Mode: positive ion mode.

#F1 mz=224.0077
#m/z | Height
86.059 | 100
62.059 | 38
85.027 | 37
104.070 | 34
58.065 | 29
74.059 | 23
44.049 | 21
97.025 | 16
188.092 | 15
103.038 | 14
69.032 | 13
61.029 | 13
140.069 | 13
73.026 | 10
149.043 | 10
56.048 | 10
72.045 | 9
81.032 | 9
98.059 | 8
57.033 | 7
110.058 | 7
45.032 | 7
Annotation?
By mass alone: 72.045 C3H6NO+, 61.029 C2H5O2+, 45.032 C2H5O+, 44.049 C2H6N+. Elutes at 284 s.

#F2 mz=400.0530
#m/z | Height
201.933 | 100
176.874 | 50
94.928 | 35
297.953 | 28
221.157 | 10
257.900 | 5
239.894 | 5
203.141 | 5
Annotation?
Composition C15H20ClKNO7+; not identified further. This ion alone may not settle the call. Much of the strong signal is not assigned to this ion. Elutes at 280 s.

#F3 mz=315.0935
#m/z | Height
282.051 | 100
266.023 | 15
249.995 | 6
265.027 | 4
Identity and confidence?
Tentative formulas, best first: C16H15N2O5+ 0.09. Elutes at 280 s.

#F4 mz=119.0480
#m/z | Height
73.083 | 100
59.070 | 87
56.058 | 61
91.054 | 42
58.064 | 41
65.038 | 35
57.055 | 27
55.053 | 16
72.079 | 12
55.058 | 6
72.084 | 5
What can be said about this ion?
Composition C8H7O+; not identified further. This ion alone may not settle the call. Much of the strong signal is not assigned to this ion. Elutes at 283 s.

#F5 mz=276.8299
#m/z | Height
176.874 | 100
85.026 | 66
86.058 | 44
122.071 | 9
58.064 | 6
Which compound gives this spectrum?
By mass alone: 58.064 C3H8N+. Elutes at 284 s.

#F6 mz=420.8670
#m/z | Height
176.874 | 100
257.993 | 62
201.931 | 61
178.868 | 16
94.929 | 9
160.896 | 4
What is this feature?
Reads as inorganic or metal-containing ion. (p = 0.80). Elutes at 281 s.

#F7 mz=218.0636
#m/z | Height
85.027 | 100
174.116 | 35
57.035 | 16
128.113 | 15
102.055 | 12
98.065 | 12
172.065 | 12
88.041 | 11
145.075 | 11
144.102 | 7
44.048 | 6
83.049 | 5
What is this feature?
By mass alone: 102.055 C4H8NO2+, 57.035 C3H5O+, 44.048 C2H6N+. Elutes at 280 s.

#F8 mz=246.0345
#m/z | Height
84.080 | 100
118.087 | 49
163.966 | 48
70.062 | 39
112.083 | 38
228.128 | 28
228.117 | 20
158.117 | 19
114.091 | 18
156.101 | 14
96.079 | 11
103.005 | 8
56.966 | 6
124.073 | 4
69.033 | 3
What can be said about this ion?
Unknown. Elutes at 281 s.

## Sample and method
Study design: Metabolites in vinegar were profiled by UPLC-QTOF-MS.
Preparation in this study: UPLC-QTOF-MS of vinegar, positive mode.
Sample metadata: run type: pooled QC; method: positive mode UPLC-QTOF
Project: Analysis of metabolites in vinegar using UPLC-Qtof-MS
